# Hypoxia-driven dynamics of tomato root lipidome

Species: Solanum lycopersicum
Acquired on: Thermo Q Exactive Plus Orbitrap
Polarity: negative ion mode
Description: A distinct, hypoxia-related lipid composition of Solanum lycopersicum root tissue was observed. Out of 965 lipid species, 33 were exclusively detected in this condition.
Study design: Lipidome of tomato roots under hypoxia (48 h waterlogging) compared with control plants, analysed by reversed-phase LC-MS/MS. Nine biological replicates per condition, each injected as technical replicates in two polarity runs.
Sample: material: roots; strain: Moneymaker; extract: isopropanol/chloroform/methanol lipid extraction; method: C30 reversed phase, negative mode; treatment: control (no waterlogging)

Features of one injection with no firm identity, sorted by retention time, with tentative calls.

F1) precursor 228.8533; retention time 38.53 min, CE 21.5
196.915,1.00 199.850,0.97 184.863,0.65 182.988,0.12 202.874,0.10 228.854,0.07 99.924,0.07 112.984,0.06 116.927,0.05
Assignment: Reads as inorganic or metal-containing ion. Confidence 0.80. The spectrum may be mixed.

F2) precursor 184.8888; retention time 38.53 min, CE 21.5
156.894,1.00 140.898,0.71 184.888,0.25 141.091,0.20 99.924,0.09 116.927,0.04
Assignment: Reads as inorganic or metal-containing ion. Confidence 0.80.

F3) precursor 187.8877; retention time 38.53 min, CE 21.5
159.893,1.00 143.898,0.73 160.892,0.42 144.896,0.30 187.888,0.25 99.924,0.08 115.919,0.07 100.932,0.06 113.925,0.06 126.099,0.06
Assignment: Reads as inorganic or metal-containing ion. Confidence 0.80.

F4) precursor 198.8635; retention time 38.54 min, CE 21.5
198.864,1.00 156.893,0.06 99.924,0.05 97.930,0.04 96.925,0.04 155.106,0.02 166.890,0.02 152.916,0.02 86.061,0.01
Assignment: Reads as inorganic or metal-containing ion. Confidence 0.80.

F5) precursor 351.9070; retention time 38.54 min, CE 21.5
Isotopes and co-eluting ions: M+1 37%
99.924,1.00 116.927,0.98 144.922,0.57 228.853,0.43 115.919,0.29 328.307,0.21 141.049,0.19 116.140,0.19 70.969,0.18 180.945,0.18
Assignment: Reads as inorganic or metal-containing ion. Confidence 0.80.

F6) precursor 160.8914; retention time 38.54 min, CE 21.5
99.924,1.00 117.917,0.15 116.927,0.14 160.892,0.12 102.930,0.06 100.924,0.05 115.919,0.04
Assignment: Reads as inorganic or metal-containing ion. Confidence 0.80. The spectrum may be mixed.

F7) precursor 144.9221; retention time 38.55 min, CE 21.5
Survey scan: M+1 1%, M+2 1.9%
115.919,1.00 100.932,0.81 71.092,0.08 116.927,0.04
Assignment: Reads as inorganic or metal-containing ion. Confidence 0.80.

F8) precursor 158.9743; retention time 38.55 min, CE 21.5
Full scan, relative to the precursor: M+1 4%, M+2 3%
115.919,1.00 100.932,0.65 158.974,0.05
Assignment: Reads as inorganic or metal-containing ion. Confidence 0.80.

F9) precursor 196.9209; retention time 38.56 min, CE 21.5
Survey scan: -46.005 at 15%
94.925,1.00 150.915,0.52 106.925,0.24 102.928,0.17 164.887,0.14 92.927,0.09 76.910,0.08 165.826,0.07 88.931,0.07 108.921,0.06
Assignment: Reads as inorganic or metal-containing ion. This scan alone may not settle the call. Confidence 0.78.

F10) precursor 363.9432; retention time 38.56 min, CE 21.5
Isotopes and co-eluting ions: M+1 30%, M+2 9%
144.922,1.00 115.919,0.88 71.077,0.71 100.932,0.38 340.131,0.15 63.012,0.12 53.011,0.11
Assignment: Reads as inorganic or metal-containing ion. This scan alone may not settle the call. Confidence 0.78.

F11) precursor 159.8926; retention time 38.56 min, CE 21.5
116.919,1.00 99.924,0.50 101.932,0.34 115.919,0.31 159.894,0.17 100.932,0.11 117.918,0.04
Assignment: Reads as inorganic or metal-containing ion. Confidence 0.80. The spectrum may be mixed.

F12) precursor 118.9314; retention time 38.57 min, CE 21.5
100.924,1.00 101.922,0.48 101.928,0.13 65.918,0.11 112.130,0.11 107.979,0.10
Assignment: Reads as inorganic or metal-containing ion. Confidence 0.80. The spectrum may be mixed.

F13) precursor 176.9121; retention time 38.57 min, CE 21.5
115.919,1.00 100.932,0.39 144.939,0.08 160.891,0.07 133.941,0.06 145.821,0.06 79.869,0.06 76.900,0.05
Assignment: Reads as inorganic or metal-containing ion. Confidence 0.80.

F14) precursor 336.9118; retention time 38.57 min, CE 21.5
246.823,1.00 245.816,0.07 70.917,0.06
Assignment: Reads as inorganic or metal-containing ion. Confidence 0.80. The spectrum may be mixed.

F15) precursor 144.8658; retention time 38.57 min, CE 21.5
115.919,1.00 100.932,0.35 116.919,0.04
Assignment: Reads as inorganic or metal-containing ion. Confidence 0.80. The spectrum may be mixed.

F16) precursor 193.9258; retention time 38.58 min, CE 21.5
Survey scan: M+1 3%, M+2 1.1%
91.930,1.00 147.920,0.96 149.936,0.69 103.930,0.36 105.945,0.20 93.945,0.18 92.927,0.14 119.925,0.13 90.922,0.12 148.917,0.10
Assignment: Reads as inorganic or metal-containing ion. Confidence 0.80.

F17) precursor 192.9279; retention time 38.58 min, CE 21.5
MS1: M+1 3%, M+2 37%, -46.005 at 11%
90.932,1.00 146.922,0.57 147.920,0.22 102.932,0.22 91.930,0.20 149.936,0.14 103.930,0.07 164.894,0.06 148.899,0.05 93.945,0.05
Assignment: Reads as inorganic or metal-containing ion. Confidence 0.80.

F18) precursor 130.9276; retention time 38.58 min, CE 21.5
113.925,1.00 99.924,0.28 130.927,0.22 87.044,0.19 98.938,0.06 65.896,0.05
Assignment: Reads as inorganic or metal-containing ion. Confidence 0.80.

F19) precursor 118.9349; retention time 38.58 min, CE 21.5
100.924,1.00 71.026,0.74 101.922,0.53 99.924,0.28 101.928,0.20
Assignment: Reads as inorganic or metal-containing ion. Confidence 0.65. The spectrum may be mixed.

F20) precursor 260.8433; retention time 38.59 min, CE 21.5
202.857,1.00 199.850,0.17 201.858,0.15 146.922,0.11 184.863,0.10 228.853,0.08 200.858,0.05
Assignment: Reads as inorganic or metal-containing ion. Confidence 0.80. The spectrum may be mixed.

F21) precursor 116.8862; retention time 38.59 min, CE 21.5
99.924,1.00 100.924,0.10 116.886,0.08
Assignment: Reads as inorganic or metal-containing ion. This scan alone may not settle the call. Confidence 0.78. The spectrum may be mixed.

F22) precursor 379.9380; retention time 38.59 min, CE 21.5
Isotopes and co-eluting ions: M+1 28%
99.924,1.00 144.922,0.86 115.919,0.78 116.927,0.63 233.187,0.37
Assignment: Reads as inorganic or metal-containing ion. Confidence 0.80.

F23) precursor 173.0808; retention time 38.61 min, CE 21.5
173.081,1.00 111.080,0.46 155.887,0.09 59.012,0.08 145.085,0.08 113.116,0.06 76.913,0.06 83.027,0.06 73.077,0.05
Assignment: Precursor loses CO to 145.085.

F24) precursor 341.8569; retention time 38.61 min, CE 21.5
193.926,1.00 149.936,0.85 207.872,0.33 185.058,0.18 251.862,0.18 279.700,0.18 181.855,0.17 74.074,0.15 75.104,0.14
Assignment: Reads as inorganic or metal-containing ion. This scan alone may not settle the call. Confidence 0.78.

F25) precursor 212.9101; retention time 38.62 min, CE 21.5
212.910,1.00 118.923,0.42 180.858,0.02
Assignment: Reads as inorganic or metal-containing ion. Confidence 0.80.

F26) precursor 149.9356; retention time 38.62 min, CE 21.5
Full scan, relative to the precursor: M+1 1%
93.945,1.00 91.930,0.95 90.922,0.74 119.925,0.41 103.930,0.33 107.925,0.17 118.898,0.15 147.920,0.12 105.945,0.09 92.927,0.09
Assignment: Reads as inorganic or metal-containing ion. Confidence 0.80.

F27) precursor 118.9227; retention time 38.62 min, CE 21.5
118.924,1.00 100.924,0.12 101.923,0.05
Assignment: Reads as inorganic or metal-containing ion. This scan alone may not settle the call. Confidence 0.78. The spectrum may be mixed.

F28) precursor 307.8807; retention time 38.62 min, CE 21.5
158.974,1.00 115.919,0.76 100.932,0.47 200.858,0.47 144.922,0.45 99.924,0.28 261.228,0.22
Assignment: Reads as inorganic or metal-containing ion. Confidence 0.80.

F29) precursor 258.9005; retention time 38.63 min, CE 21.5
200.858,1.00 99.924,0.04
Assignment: Reads as inorganic or metal-containing ion. This scan alone may not settle the call. Confidence 0.78.

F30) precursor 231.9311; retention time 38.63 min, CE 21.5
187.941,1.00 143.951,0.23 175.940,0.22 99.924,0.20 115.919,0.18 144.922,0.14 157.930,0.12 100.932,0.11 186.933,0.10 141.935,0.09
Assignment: Reads as inorganic or metal-containing ion. Confidence 0.80.

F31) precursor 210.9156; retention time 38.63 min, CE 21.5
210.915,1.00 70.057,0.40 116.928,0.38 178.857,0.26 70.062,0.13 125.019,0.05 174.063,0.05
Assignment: Reads as inorganic or metal-containing ion. This scan alone may not settle the call. Confidence 0.78.

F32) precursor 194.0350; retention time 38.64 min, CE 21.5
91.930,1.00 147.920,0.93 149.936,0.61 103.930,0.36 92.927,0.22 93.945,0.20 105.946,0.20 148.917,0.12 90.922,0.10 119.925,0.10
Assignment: Reads as inorganic or metal-containing ion. Confidence 0.80. The spectrum may be mixed.

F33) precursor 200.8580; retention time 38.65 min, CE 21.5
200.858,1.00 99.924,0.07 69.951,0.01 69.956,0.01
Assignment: Reads as inorganic or metal-containing ion. This scan alone may not settle the call. Confidence 0.78.

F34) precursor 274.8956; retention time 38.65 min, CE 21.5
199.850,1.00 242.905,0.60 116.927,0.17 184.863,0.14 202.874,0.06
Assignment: Reads as inorganic or metal-containing ion. Confidence 0.80.
